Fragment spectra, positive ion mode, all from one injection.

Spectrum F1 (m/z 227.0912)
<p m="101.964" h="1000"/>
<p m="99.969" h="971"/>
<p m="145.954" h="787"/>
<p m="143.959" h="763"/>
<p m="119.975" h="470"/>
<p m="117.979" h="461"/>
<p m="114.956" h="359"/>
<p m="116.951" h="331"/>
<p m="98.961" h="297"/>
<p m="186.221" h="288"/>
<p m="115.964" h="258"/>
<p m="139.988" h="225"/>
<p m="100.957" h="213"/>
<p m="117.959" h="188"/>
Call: C11H15O5+; most likely C11H14O5 as [M+H]+. No structure assigned. Much of the strong signal is not assigned to this ion. Eluted at 14.3 min.

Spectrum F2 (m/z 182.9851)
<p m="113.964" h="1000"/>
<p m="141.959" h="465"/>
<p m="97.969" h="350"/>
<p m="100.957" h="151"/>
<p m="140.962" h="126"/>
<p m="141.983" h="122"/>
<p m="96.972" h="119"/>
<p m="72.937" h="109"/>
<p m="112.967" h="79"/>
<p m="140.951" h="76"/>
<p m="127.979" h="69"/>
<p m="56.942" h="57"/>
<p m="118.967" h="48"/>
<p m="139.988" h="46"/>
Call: Likely iron adduct ion: FeC5H7N2O2+. Estimated probability 0.93. Eluted at 14.3 min.

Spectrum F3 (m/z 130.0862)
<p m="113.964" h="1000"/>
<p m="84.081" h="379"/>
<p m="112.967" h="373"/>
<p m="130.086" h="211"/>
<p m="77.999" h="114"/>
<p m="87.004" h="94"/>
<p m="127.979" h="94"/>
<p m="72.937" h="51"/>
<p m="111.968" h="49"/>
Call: Ion formula C6H12NO2+; adduct and structure open. A better scan would help confirm this. Much of the strong signal is not assigned to this ion. Eluted at 14.3 min.

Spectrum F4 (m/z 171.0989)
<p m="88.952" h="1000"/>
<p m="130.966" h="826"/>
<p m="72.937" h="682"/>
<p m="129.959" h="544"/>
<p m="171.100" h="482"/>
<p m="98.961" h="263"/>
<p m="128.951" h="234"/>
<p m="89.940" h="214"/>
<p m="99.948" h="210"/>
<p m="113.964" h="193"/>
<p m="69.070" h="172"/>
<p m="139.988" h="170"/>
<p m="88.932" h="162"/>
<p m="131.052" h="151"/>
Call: Ion formula C7H16NaO3+; adduct and structure open. This ion alone may not settle the call. Much of the strong signal is not assigned to this ion. Eluted at 14.3 min.

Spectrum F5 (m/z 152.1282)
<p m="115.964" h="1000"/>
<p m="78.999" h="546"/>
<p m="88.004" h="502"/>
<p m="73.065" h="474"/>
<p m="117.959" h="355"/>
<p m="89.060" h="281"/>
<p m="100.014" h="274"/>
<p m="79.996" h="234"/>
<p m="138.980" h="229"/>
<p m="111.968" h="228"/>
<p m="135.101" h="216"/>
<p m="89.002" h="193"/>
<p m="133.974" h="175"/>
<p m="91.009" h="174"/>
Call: Ion formula C6H18NO3+; adduct and structure open. Much of the strong signal is not assigned to this ion. Eluted at 14.4 min.

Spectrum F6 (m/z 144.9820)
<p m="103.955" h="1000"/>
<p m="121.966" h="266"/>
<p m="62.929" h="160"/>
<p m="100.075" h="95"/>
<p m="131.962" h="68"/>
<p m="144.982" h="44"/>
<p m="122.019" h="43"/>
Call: Reads as inorganic or metal-containing ion. Estimated probability 0.80. Eluted at 14.4 min.

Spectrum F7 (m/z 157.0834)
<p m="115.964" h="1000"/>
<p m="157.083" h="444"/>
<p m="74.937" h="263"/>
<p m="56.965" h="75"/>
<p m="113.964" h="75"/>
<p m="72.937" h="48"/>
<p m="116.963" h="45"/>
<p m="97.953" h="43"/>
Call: Ion formula C6H14NaO3+; adduct and structure open. This ion alone may not settle the call. Much of the strong signal is not assigned to this ion. Eluted at 14.4 min.

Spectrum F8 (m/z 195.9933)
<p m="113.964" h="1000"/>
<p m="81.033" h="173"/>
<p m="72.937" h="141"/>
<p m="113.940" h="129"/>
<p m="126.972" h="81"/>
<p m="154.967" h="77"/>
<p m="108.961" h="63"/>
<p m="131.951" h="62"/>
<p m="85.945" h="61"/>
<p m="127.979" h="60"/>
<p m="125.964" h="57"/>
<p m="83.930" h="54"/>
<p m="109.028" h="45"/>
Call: Reads as inorganic or metal-containing ion. Estimated probability 0.80. Eluted at 14.4 min.

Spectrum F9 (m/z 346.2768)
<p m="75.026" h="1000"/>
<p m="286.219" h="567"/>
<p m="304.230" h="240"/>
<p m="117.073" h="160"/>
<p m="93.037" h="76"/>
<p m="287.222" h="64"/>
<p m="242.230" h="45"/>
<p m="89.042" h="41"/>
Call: Neutral losses: C3H6 to 304.230. Tentative formulas, best first: C19H40NO2S+ 0.90. If right, neutral C19H39NO2S, [M+H]+. If C19H40NO2S+: fragment formulas: 304.230 C16H34NO2S+, 286.219 C16H32NOS+, 117.073 C6H13S+, 93.037 C3H9OS+, 89.042 C4H9S+, 75.026 C3H7S+. Eluted at 14.4 min.

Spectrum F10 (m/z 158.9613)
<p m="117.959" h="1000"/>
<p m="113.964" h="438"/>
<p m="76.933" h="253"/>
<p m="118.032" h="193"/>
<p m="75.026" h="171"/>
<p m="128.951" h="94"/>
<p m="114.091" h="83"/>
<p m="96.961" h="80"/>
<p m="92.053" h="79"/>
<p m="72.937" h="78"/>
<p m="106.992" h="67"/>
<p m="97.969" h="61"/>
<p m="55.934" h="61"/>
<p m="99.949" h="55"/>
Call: Reads as inorganic or metal-containing ion. Estimated probability 0.80. Eluted at 14.4 min.

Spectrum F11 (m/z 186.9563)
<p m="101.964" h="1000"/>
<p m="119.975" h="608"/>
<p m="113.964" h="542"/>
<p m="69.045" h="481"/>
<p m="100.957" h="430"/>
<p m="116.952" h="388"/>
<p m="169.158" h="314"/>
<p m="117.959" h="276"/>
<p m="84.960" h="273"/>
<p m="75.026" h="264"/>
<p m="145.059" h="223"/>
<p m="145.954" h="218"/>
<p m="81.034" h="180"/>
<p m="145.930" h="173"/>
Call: Reads as inorganic or metal-containing ion. A better scan would help confirm this. Estimated probability 0.78. Eluted at 14.4 min.

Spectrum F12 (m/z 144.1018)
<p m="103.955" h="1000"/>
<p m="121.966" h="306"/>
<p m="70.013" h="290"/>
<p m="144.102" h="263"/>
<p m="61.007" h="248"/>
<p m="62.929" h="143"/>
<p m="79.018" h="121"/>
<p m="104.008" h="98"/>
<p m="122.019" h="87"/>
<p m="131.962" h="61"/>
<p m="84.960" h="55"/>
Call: Ion formula probably C7H14NO2+. Much of the strong signal is not assigned to this ion. Eluted at 14.5 min.

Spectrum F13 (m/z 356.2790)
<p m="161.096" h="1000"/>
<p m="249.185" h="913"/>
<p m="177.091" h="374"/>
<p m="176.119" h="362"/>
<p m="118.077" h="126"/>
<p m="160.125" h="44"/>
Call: [M+NH4]+ of C20H34O4; best candidate, uncertain: 1,4-bis(2-tert-butylperoxypropan-2-yl)benzene, CC(C)(C)OOC(C)(C)c1ccc(C(C)(C)OOC(C)(C)C)cc1. Estimated probability 0.57. Eluted at 14.5 min.
Peak formulas, by exact mass: m/z 177.091 C11H13O2+ | m/z 176.119 C12H16O+• | m/z 161.096 C11H13O+ | m/z 118.077 C9H10+•
Chance of each structure for C20H34O4 [M+NH4]+: 1,4-bis(2-tert-butylperoxypropan-2-yl)benzene, CC(C)(C)OOC(C)(C)c1ccc(C(C)(C)OOC(C)(C)C)cc1 0.57 | something else 0.43

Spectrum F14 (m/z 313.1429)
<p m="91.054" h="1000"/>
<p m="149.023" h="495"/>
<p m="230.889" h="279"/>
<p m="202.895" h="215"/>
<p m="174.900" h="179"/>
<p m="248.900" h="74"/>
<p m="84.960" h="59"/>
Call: Tentatively Benzyl butyl phthalate, CCCCOC(=O)c1ccccc1C(=O)OCc1ccccc1 or a related isomer (C19H20O4, [M+H]+). Likely class: Benzene and substituted derivatives. Estimated probability 0.54. Eluted at 14.5 min.
Peak formulas, by exact mass: m/z 149.023 C8H5O3+ | m/z 91.054 C7H7+
Chance of each structure for C19H20O4 [M+H]+: Benzyl butyl phthalate, CCCCOC(=O)c1ccccc1C(=O)OCc1ccccc1 0.54 | something else 0.46

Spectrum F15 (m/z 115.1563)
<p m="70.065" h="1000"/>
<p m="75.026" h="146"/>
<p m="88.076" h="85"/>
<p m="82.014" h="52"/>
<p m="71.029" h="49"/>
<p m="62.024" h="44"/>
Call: Not annotated. Eluted at 14.5 min.

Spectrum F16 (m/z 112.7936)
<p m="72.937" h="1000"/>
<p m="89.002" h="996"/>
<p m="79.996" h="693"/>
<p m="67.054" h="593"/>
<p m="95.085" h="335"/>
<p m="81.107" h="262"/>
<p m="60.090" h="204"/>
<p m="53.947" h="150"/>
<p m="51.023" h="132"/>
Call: Unassigned. Eluted at 14.5 min.

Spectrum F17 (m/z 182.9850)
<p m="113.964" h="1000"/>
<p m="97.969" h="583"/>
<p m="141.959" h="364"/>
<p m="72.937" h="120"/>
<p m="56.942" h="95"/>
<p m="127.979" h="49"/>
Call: Reads as inorganic or metal-containing ion. Estimated probability 0.80. Eluted at 14.5 min.

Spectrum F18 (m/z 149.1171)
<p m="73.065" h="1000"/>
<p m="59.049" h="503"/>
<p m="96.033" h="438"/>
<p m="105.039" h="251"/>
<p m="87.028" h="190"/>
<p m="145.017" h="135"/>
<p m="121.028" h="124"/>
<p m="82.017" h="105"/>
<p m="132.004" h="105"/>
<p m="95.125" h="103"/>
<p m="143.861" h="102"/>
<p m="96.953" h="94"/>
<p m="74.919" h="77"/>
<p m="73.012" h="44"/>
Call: C7H17O3+; most likely C7H16O3 as [M+H]+. No structure assigned. Eluted at 14.5 min.

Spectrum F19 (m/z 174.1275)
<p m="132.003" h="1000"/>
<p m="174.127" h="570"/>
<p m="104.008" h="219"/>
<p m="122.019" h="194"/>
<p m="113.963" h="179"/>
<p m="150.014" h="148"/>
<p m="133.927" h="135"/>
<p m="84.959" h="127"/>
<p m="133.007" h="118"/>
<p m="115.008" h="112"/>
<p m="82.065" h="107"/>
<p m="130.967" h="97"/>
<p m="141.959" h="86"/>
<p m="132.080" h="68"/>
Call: Ion formula probably C12H16N+. This spectrum alone may not be enough to confirm it. Much of the strong signal is not assigned to this ion. Eluted at 14.5 min.

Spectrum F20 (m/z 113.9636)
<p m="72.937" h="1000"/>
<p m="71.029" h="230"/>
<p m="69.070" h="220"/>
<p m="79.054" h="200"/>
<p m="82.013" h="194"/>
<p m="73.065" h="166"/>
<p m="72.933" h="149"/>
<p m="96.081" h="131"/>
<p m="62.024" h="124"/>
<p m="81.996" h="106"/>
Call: Unknown. Eluted at 14.5 min.

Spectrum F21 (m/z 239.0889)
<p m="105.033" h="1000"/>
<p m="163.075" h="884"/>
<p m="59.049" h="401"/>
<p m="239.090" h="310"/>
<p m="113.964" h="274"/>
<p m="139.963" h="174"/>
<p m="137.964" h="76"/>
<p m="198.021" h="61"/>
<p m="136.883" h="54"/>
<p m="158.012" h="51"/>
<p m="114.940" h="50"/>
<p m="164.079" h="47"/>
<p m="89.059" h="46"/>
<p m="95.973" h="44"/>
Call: [M+Na]+ of C10H16O5; best candidate, uncertain: Lactone G (AA-DEG), O=C1CCCCC(=O)OCCOCCO1. This ion alone may not settle the call. Estimated probability 0.58. Eluted at 14.5 min.
Peak formulas, by exact mass: m/z 239.090 C10H16NaO5+ precursor | m/z 163.075 C10H11O2+ (loss of H5NaO3) | m/z 105.033 C7H5O+ | m/z 89.059 C4H9O2+ | m/z 59.049 C3H7O+

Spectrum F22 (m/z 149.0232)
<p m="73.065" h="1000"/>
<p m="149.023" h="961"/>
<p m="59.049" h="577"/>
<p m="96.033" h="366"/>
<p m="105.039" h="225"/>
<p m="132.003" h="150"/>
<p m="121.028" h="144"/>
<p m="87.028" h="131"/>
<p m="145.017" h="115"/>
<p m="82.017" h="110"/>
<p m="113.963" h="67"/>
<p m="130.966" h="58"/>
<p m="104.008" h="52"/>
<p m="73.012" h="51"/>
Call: Ion formula probably C8H5O3+. Possibly formed in the source. Much of the strong signal is not assigned to this ion. Eluted at 14.6 min.

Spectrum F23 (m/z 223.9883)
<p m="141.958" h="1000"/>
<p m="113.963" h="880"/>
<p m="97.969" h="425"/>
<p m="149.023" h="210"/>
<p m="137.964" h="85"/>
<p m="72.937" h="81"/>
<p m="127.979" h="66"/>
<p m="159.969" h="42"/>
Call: Reads as inorganic or metal-containing ion. Estimated probability 0.80. Eluted at 14.6 min.

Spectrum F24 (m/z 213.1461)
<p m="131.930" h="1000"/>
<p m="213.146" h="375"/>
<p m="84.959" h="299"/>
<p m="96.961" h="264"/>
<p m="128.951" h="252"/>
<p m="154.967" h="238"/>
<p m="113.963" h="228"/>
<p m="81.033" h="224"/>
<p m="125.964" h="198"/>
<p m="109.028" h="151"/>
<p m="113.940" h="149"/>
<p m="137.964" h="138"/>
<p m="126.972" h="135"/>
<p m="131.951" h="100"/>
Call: Ion formula probably C10H22NaO3+. This ion alone may not settle the call. Much of the strong signal is not assigned to this ion. Eluted at 14.6 min.

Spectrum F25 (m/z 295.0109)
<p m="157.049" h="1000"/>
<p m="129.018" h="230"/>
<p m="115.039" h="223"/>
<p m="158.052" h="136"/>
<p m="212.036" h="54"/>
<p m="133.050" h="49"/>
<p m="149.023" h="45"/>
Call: Small ions: 157.049 C7H9O4+, 115.039 C5H7O3+. Tentative formulas, best first: C9H11O9S+ 0.31. Eluted at 14.6 min.

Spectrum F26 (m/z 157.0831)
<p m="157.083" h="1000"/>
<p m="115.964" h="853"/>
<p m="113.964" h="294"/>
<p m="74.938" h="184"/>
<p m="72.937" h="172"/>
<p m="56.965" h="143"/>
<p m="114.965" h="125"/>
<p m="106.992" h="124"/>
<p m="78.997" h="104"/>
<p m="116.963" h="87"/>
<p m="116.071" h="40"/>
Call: Ion formula probably C6H14NaO3+. This ion alone may not settle the call. Much of the strong signal is not assigned to this ion. Eluted at 14.6 min.

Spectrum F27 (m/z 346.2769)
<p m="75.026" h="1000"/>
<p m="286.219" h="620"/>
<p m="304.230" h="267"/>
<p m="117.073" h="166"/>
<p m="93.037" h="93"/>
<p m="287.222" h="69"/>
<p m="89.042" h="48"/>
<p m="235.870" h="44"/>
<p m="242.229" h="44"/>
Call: Neutral losses: C3H6 to 304.230. Tentative formulas, best first: C19H40NO2S+ 0.24. Eluted at 14.6 min.

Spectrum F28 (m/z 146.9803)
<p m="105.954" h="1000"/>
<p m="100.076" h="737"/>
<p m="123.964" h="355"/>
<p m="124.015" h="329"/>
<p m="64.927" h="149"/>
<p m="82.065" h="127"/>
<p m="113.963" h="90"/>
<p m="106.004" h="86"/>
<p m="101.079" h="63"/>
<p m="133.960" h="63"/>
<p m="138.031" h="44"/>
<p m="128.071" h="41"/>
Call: Unassigned. Eluted at 14.6 min.

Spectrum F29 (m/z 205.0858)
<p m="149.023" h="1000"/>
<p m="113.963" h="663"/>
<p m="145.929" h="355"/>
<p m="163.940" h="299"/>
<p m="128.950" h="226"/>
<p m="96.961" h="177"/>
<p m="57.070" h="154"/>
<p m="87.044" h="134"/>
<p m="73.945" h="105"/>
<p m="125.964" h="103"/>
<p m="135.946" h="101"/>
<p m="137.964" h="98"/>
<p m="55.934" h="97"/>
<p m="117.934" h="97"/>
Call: Tentatively Monobutyl phthalate, CCCCOC(=O)c1ccccc1C(=O)O or a related isomer (C12H14O4, [M+H-H2O]+). Much of the strong signal is not assigned to this ion. Eluted at 14.6 min.

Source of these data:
The study covers: Aspergillaceae sp., Meruliaceae sp.
Acquired on: Q Exactive Plus
Extract: 50/50 methanol/water
Material: unwetted wood shavings
Project: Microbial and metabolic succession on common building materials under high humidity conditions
